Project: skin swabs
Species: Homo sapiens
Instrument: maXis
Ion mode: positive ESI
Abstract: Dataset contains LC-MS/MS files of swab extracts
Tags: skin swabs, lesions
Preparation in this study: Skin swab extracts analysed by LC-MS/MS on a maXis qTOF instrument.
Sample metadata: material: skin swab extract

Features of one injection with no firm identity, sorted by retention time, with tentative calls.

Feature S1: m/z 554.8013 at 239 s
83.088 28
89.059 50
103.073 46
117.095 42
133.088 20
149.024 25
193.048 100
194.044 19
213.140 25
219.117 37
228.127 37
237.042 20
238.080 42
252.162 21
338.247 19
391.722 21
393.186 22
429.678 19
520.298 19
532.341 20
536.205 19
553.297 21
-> By mass alone: 89.059 C4H9O2+. Possible markers: 89.059 (polyethylene glycol unit). No formula scored well. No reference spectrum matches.

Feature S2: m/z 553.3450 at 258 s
117.089 5 C6H13O2+
124.078 8
133.085 7
177.111 14
188.019 5
211.079 5
219.135 6 C14H19O2+
221.136 8
231.168 5
235.787 7
277.177 100 C17H25O3+
278.184 42
303.199 6
307.099 7
318.209 9
326.249 5
334.191 6
336.975 7
360.205 6
488.558 6
518.655 5
550.310 6
-> Tentative composition C34H49O6+. Another ion of the same compound would help confirm this.

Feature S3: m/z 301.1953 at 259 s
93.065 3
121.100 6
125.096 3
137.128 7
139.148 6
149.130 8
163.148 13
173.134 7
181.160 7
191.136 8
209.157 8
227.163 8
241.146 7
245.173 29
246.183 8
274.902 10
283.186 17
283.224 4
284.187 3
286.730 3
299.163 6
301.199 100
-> Precursor loses H2O to 283.186. By mass alone: 163.148 C12H19+, 139.148 C10H19+. No formula scored well. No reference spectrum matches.
